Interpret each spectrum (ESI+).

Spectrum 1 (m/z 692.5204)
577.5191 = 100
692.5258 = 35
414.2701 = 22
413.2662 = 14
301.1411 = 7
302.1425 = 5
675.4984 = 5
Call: Ion formula probably C37H75NO8P+. Elutes at 509 s.

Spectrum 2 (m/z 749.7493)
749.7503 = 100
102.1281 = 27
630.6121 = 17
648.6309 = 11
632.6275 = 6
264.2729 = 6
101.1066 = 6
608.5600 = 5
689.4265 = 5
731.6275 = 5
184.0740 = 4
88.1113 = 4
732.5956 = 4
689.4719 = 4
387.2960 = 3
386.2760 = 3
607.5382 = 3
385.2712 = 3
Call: Fragments with one fitting formula: 102.1281 C6H16N+, 101.1066 C5H13N2+, 88.1113 C5H14N+. Elutes at 509 s.

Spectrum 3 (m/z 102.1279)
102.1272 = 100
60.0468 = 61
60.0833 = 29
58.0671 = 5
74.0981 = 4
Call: Ion formula probably C6H16N+. Elutes at 515 s.

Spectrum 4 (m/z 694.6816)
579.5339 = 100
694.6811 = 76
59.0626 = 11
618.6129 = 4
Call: Reads as inorganic or metal-containing ion. Elutes at 518 s.

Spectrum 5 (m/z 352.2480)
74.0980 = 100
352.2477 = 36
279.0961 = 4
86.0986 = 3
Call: Composition C20H34NO4+; not identified further. This scan alone may not settle the call. Elutes at 520 s.

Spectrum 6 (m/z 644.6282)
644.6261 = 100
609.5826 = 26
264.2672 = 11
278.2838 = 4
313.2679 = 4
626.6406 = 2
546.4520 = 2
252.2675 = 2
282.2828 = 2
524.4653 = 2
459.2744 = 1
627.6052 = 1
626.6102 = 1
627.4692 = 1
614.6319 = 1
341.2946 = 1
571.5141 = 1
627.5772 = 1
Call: Tentative formulas, best first: C38H82N3O4+ (score 0.08, explains 45%). Elutes at 520 s.

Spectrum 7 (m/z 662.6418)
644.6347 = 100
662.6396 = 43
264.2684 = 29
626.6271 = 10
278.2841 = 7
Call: A weak lead: Cer 43:2;O2, C43H83NO3, [M+H]+. Elutes at 521 s.

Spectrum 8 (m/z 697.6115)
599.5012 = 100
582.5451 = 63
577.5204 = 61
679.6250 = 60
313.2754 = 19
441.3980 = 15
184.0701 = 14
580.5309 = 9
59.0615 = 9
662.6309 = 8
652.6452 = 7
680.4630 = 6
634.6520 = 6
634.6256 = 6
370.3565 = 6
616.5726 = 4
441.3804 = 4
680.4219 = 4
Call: Reads as inorganic or metal-containing ion. Elutes at 528 s.

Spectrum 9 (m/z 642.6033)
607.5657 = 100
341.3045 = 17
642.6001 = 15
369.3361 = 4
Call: Precursor loses H2O + NH3 to 607.5657. Ion formula probably C39H80NO5+. Elutes at 531 s.

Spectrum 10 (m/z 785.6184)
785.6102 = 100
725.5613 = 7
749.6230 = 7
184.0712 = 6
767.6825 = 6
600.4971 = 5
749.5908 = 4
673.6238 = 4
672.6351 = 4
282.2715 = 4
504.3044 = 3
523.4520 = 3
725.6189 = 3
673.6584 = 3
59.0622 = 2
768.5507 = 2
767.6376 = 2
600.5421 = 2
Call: A weak lead: PC O-36:4, C44H82NO7P, [M+NH4]+. Elutes at 532 s.

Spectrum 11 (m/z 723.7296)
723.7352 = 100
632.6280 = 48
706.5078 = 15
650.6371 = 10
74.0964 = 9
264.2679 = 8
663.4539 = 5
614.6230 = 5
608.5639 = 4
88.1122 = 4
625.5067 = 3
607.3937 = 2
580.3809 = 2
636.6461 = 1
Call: Fragments with one fitting formula: 88.1122 C5H14N+, 74.0964 C4H12N+. Elutes at 534 s.

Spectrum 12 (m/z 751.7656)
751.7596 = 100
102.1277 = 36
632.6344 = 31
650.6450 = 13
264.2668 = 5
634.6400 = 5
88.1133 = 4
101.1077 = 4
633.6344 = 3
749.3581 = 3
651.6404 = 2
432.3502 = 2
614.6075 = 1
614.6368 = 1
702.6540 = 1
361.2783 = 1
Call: Fragments with one fitting formula: 102.1277 C6H16N+, 101.1077 C5H13N2+. Tentative formulas, best first: C48H99N2O3+ (score 0.25, explains 44%). Elutes at 534 s.

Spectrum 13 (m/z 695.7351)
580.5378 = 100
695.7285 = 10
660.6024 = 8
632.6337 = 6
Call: Reads as inorganic or metal-containing ion. Elutes at 537 s.

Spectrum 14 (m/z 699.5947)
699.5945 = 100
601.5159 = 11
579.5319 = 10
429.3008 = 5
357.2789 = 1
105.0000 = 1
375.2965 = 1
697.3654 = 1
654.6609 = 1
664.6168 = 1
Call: Reads as inorganic or metal-containing ion. Elutes at 541 s.

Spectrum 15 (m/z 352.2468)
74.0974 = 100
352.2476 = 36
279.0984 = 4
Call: Composition C20H34NO4+; not identified further. This scan alone may not settle the call. Elutes at 543 s.

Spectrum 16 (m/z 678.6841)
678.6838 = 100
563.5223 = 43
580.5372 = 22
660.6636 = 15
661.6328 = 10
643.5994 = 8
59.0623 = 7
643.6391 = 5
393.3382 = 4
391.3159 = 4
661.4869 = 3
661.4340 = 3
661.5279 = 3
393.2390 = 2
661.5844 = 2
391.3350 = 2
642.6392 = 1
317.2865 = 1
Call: Reads as inorganic or metal-containing ion. This scan alone may not settle the call. Elutes at 546 s.

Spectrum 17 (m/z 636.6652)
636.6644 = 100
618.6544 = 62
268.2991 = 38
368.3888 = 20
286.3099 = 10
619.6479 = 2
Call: Precursor loses H2O to 618.6544. Tentatively N-[(2S,3R)-3-hydroxyoctadecan-2-yl]tetracosanamide, CCCCCCCCCCCCCCCCCCCCCCCC(=O)NC(C)C(O)CCCCCCCCCCCCCCC or a related isomer (C42H85NO2, [M+H]+). Elutes at 555 s.
Ranked candidates for C42H85NO2 [M+H]+: N-[(2S,3R)-3-hydroxyoctadecan-2-yl]tetracosanamide, CCCCCCCCCCCCCCCCCCCCCCCC(=O)NC(C)C(O)CCCCCCCCCCCCCCC: 0.53 | N-(1-hydroxyoctadecan-2-yl)tetracosanamide, CCCCCCCCCCCCCCCCCCCCCCCC(=O)NC(CO)CCCCCCCCCCCCCCCC: 0.05 | none of these: 0.42

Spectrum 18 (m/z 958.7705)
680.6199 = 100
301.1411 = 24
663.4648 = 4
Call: Ion formula probably C56H105NNaO9+. Another ion of the same compound would help confirm this. Elutes at 557 s.

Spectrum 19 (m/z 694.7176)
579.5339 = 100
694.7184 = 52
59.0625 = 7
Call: Reads as inorganic or metal-containing ion. Elutes at 558 s.

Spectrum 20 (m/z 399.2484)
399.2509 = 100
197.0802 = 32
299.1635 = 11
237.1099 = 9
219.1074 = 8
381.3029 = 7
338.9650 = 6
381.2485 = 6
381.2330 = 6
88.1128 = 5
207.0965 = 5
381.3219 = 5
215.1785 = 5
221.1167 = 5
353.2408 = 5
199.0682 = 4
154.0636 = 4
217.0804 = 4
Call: Ion formula probably C18H40O7P+. This scan alone may not settle the call. Elutes at 568 s.

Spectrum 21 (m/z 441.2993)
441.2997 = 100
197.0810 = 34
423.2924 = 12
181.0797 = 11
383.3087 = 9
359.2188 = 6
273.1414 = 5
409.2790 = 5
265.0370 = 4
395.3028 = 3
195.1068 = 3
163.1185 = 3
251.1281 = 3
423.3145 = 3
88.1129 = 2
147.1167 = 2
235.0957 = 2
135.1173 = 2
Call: Fragments with one fitting formula: 147.1167 C11H15+, 135.1173 C10H15+. Elutes at 568 s.

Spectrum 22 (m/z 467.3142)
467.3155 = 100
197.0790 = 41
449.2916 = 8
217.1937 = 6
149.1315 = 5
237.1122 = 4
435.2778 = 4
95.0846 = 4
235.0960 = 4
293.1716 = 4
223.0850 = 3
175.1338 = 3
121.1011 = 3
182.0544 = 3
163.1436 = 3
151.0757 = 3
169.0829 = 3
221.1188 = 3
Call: Fragments with one fitting formula: 149.1315 C11H17+, 121.1011 C9H13+, 95.0846 C7H11+. Elutes at 568 s.

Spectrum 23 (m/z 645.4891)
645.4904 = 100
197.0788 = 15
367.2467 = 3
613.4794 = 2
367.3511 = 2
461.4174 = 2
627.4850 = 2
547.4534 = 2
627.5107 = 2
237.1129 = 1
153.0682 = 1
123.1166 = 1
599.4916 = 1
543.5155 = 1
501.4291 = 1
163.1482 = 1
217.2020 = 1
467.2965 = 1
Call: Fragments with one fitting formula: 163.1482 C12H19+, 123.1166 C9H15+. Elutes at 569 s.

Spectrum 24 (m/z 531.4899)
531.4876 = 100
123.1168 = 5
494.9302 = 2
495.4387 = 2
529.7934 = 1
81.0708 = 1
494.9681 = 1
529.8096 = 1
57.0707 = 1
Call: Fragments with one fitting formula: 123.1168 C9H15+, 57.0707 C4H9+. Elutes at 580 s.

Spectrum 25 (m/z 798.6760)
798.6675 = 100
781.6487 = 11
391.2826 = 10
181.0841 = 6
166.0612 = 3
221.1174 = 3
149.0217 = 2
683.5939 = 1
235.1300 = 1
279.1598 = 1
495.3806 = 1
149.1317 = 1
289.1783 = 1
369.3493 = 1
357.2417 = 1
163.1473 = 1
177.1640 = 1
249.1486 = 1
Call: Precursor loses NH3 to 781.6487. Fragments with one fitting formula: 163.1473 C12H19+, 149.1317 C11H17+. Elutes at 587 s.

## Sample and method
Species: Mus musculus
Genotype: RAGE knockout
Material: macrophages
Treatment: BSA (control)
Method: QTOF positive mode
Title: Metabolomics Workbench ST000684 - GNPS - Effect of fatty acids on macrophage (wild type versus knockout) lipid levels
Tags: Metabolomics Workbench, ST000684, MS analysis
